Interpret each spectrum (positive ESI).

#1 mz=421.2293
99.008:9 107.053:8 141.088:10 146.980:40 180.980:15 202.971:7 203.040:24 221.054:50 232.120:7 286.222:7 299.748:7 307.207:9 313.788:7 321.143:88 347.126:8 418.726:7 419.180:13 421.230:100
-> Tentatively Tri(butoxyethyl)phosphate, CCCCOCCOP(=O)(OCCOCCCC)OCCOCCCC (C18H39O7P, [M+Na]+). It comes off at 6.9 min.
Candidates for C18H39O7P [M+Na]+, with the chance of each: Tri(butoxyethyl)phosphate, CCCCOCCOP(=O)(OCCOCCCC)OCCOCCCC: 65%; something else: 35%
Annotated peaks: 421.230 C18H39NaO7P+ precursor; 321.143 C12H27NaO6P+; 307.207 C15H32O4P+; 141.088 C6H14NaO2+; 99.008 C4H3O3+

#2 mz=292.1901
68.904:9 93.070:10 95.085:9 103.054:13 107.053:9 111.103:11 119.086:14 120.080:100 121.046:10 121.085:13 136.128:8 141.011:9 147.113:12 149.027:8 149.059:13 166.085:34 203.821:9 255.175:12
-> [M+H]+ of C17H25NO3; probably Phe-C8:0, CCCCCCCC(=O)NC(Cc1ccccc1)C(=O)O or a near isomer. Class: Carboxylic acids and derivatives. It comes off at 5.7 min.
Candidates for C17H25NO3 [M+H]+, with the chance of each: Phe-C8:0, CCCCCCCC(=O)NC(Cc1ccccc1)C(=O)O: 43%; something else: 57%
Annotated peaks: 166.085 C9H12NO2+; 149.059 C9H9O2+; 120.080 C8H10N+; 119.086 C9H11+; 103.054 C8H7+; 95.085 C7H11+; 93.070 C7H9+

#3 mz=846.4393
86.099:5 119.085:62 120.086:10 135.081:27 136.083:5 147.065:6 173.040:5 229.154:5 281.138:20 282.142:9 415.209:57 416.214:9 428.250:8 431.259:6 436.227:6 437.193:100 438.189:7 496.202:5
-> Tentative composition C48H64NO12+. Another ion of the same compound would help confirm this. It comes off at 5.9 min.
Annotated peaks: 496.202 C27H30NO8+; 436.227 C30H30NO2+; 431.259 C29H35O3+; 428.250 C18H38NO10+; 281.138 C15H21O5+; 147.065 C6H11O4+; 135.081 C9H11O+; 119.085 C9H11+

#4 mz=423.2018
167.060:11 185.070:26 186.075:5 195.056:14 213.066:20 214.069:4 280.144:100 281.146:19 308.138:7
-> Tentatively CC(C)CC(NC(=O)c1cc2c(cn1)[nH]c1ccccc12)C(=O)N1CCCC1C(=O)O or a related isomer (C23H26N4O4, [M+H]+). It comes off at 5.8 min.
Candidates for C23H26N4O4 [M+H]+, with the chance of each: CC(C)CC(NC(=O)c1cc2c(cn1)[nH]c1ccccc12)C(=O)N1CCCC1C(=O)O: 67%; CCC(C)C(NC(=O)c1cc2c(cn1)[nH]c1ccccc12)C(=O)N1CCCC1C(=O)O: 6%; something else: 27%
Annotated peaks: 308.138 C18H18N3O2+; 280.144 C17H18N3O+; 213.066 C12H9N2O2+; 195.056 C12H7N2O+; 185.070 C11H9N2O+; 167.060 C11H7N2+

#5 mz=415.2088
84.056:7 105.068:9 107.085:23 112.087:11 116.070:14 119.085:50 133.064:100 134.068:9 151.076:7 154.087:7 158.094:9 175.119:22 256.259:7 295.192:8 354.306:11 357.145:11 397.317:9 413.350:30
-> The ion is C24H31O6+. This scan alone may not settle the call. It comes off at 6.4 min.
Candidates for C24H30O6 [M+H]+, with the chance of each: Dimethyldibenzylidene sorbitol, Cc1ccc(C2OC3COC(c4ccc(C)c(C)c4)OC3C(C(O)CO)O2)cc1C: 7%; CCc1ccc(C2OC3COC(c4ccc(CC)cc4)OC3C(C(O)CO)O2)cc1: 4%; something else: 89%
Annotated peaks: 295.192 C17H27O4+; 151.076 C9H11O2+; 133.064 C9H9O+; 119.085 C9H11+; 107.085 C8H11+; 105.068 C8H9+

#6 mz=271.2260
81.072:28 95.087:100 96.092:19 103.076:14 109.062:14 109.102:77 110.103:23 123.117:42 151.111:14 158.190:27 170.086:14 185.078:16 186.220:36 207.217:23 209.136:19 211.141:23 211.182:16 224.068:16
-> Tentative composition C16H31O3+. It comes off at 6.4 min.

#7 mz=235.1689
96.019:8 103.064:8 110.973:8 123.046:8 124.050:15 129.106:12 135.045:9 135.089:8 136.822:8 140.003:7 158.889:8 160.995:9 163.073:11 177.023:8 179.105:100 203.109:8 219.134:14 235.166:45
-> Tentative composition C15H23O2+. It comes off at 6.7 min.
Annotated peaks: 179.105 C11H15O2+; 135.045 C8H7O2+; 123.046 C7H7O2+

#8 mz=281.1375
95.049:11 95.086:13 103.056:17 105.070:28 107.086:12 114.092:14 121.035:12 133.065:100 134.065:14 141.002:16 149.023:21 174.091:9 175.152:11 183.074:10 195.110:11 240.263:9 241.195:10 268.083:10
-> Likely formula C15H20O5 ([M+H]+, ion C15H21O5+). It comes off at 6.2 min.
Annotated peaks: 149.023 C8H5O3+; 133.065 C9H9O+; 107.086 C8H11+; 105.070 C8H9+; 103.056 C8H7+; 95.086 C7H11+; 95.049 C6H7O+

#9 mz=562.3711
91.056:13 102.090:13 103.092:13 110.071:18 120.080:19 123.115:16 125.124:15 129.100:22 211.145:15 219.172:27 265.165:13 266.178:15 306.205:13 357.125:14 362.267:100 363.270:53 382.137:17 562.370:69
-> Tentative composition C28H53KN5O4+. Another ion of the same compound would help confirm this. It comes off at 5.7 min.
Annotated peaks: 562.370 C28H53KN5O4+ precursor; 219.172 C10H23N2O3+; 120.080 C8H10N+; 110.071 C5H8N3+; 102.090 C5H12NO+; 91.056 C7H7+

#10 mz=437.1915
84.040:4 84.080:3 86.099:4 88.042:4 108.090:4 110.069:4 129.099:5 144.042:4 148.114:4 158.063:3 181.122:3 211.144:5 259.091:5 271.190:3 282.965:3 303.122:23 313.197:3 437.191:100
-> By mass alone: 84.080 C5H10N+. Commonly read as 84.080 (lysine or pipecolate immonium), though other structures fit. No confident formula. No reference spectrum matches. It comes off at 5.9 min.

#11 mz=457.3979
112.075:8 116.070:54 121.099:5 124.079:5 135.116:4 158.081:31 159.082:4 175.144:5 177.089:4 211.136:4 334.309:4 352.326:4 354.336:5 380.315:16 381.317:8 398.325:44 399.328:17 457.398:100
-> Mass differences fit C3H9N to 398.325. By mass alone: 116.070 C5H10NO2+. Formula candidates: C26H53N2O4+ (score 0.19, explains 78%). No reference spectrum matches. It comes off at 6.5 min.

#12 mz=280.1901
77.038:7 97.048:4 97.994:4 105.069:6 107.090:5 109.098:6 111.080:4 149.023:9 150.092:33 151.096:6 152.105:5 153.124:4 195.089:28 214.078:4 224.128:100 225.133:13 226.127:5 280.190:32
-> Likely formula C16H25NO3 ([M+H]+, ion C16H26NO3+). It comes off at 6.6 min.
Annotated peaks: 280.190 C16H26NO3+ precursor; 224.128 C12H18NO3+; 152.105 C9H14NO+; 150.092 C9H12NO+; 149.023 C8H5O3+; 111.080 C7H11O+; 105.069 C8H9+; 77.038 C6H5+

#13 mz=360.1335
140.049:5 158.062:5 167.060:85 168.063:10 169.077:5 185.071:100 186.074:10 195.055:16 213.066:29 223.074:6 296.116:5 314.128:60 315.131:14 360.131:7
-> Likely O=C(NC(Cc1ccccc1)C(=O)O)c1nccc2c1[nH]c1ccccc12 (C21H17N3O3, [M+H]+). It comes off at 6.0 min.
Candidates for C21H17N3O3 [M+H]+, with the chance of each: O=C(NC(Cc1ccccc1)C(=O)O)c1nccc2c1[nH]c1ccccc12: 73%; O=C(NC(Cc1ccccc1)C(=O)O)c1cc2c(cn1)[nH]c1ccccc12: 6%; something else: 21%
Annotated peaks: 360.131 C21H18N3O3+ precursor; 314.128 C20H16N3O+; 223.074 C15H11O2+; 213.066 C12H9N2O2+; 195.055 C12H7N2O+ (piece *C(=O)c1nccc2c1[nH]c1ccccc12); 185.071 C11H9N2O+; 169.077 C11H9N2+ (piece *c1nccc2c1[nH]c1ccccc12); 167.060 C11H7N2+ (piece *c1nccc2c1[nH]c1ccccc12); 158.062 C10H8NO+; 140.049 C10H6N+

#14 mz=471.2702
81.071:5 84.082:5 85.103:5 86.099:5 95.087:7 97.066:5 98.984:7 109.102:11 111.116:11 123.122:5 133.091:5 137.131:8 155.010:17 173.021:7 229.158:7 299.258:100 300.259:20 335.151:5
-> Probably LPG 15:0, C21H43O9P, as [M+H]+. It comes off at 6.2 min.
Annotated peaks: 335.151 C11H28O9P+; 299.258 C18H35O3+; 229.158 C16H21O+; 173.021 C3H10O6P+; 155.010 C3H8O5P+; 137.131 C10H17+; 111.116 C8H15+; 109.102 C8H13+; 98.984 H4O4P+; 97.066 C6H9O+; 95.087 C7H11+; 85.103 C6H13+; 81.071 C6H9+

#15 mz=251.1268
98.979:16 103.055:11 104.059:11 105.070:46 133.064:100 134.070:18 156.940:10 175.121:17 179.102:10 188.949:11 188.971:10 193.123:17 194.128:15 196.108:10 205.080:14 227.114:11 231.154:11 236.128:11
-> Tentative composition C14H19O4+. It comes off at 6.7 min.
Annotated peaks: 193.123 C12H17O2+; 133.064 C9H9O+; 105.070 C8H9+; 103.055 C8H7+

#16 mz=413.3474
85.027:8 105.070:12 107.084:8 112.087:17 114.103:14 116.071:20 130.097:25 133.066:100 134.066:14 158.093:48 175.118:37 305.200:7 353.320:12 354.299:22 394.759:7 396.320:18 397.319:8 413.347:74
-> [M+H]+ of C22H44N4O3; probably C16:0 N-Acyl Arginine, CCCCCCCCCCCCCCCC(=O)NC(CCCN=C(N)N)C(=O)O or a near isomer. It comes off at 6.5 min.
Candidates for C22H44N4O3 [M+H]+, with the chance of each: C16:0 N-Acyl Arginine, CCCCCCCCCCCCCCCC(=O)NC(CCCN=C(N)N)C(=O)O: 35%; something else: 65%
Annotated peaks: 413.347 C22H45N4O3+ precursor; 397.319 C21H41N4O3+; 396.320 C22H42N3O3+; 354.299 C21H40NO3+; 353.320 C21H41N2O2+; 175.118 C6H15N4O2+; 158.093 C6H12N3O2+; 133.066 C9H9O+; 130.097 C5H12N3O+; 116.071 C5H10NO2+; 114.103 C5H12N3+; 112.087 C5H10N3+; 107.084 C8H11+; 105.070 C8H9+

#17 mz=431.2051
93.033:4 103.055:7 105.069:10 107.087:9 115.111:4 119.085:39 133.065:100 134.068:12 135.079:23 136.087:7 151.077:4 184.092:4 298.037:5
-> Tentative composition C24H31O7+. It comes off at 5.9 min.
Annotated peaks: 151.077 C9H11O2+; 135.079 C9H11O+; 133.065 C9H9O+; 119.085 C9H11+; 115.111 C7H15O+; 107.087 C8H11+; 105.069 C8H9+; 103.055 C8H7+; 93.033 C6H5O+

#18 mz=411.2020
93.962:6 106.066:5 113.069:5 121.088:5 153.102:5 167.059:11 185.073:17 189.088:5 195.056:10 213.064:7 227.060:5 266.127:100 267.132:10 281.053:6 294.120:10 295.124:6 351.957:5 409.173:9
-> Tentatively CC(C)C(NC(=O)C(NC(=O)c1cc2c(cn1)[nH]c1ccccc12)C(C)C)C(=O)O or a related isomer (C22H26N4O4, [M+H]+). This scan alone may not settle the call. It comes off at 5.8 min.
Candidates for C22H26N4O4 [M+H]+, with the chance of each: CC(C)C(NC(=O)C(NC(=O)c1cc2c(cn1)[nH]c1ccccc12)C(C)C)C(=O)O: 70%; something else: 30%
Annotated peaks: 295.124 C21H15N2+; 281.053 C15H9N2O4+; 266.127 C16H16N3O+; 195.056 C12H7N2O+; 189.088 C7H13N2O4+; 185.073 C11H9N2O+; 167.059 C11H7N2+; 153.102 C8H13N2O+; 106.066 C7H8N+

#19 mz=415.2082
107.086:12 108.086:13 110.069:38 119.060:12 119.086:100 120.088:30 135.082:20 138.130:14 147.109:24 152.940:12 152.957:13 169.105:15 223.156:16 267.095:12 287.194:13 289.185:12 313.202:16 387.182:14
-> The ion is C22H32NaO6+. This scan alone may not settle the call. Much of the strong signal is not assigned to this ion. It comes off at 5.8 min.

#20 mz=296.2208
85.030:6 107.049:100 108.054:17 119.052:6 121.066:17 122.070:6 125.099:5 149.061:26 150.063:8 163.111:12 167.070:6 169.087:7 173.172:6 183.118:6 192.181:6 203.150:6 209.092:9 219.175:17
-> Tentative composition C17H30NO3+. It comes off at 6.3 min.
Annotated peaks: 219.175 C15H23O+; 183.118 C14H15+; 169.087 C9H13O3+; 167.070 C9H11O3+; 163.111 C11H15O+; 149.061 C9H9O2+; 121.066 C8H9O+; 107.049 C7H7O+; 85.030 C4H5O2+

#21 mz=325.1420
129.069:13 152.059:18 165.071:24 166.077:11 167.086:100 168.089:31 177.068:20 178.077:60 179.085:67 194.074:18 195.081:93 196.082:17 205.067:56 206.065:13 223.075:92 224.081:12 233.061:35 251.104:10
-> Likely formula C20H20O4 ([M+H]+, ion C20H21O4+). It comes off at 6.7 min.
Candidates for C20H20O4 [M+H]+, with the chance of each: diethyl (E)-2,3-diphenylbut-2-enedioate, CCOC(=O)C(=C(C(=O)OCC)c1ccccc1)c1ccccc1: 34%; something else: 66%
Annotated peaks: 251.104 C17H15O2+; 223.075 C15H11O2+; 205.067 C15H9O+; 195.081 C14H11O+; 179.085 C14H11+; 177.068 C14H9+; 167.086 C13H11+; 165.071 C13H9+; 129.069 C10H9+

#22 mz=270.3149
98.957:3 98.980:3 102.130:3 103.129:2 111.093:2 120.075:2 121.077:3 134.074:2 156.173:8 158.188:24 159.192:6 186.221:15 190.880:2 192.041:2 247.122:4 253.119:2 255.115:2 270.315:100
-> Tentative composition C18H40N+. It comes off at 6.2 min.

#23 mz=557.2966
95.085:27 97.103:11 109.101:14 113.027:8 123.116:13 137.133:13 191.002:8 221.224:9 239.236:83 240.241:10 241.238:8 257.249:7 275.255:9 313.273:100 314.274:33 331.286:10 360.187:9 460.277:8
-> A weak lead: SQMG 16:0, C25H48O11S, [M+H]+. It comes off at 6.5 min.
Annotated peaks: 331.286 C19H39O4+; 313.273 C19H37O3+; 275.255 C16H35O3+; 257.249 C16H33O2+; 239.236 C16H31O+; 221.224 C16H29+; 137.133 C10H17+; 123.116 C9H15+; 109.101 C8H13+; 97.103 C7H13+; 95.085 C7H11+

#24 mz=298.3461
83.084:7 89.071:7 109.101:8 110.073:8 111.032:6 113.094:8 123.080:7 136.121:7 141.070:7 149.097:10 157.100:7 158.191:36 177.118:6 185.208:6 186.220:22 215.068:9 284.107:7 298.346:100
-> Tentative composition C20H44N+. It comes off at 6.9 min.

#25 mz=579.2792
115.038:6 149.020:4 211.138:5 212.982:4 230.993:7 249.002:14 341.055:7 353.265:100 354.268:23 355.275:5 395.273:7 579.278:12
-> Probably SQMG 16:0, C25H48O11S, as [M+Na]+. It comes off at 6.5 min.
Annotated peaks: 579.278 C25H48NaO11S+ precursor; 395.273 C21H40NaO5+

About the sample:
Source given for the study: environmental samples
MS platform: maXis
Preparation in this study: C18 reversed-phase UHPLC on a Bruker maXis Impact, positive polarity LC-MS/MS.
Material: bacterial isolate
Setting: cave
Study: Cave Bacteria Metabolic Profiling
Tags: Cave Bacteria
Accession: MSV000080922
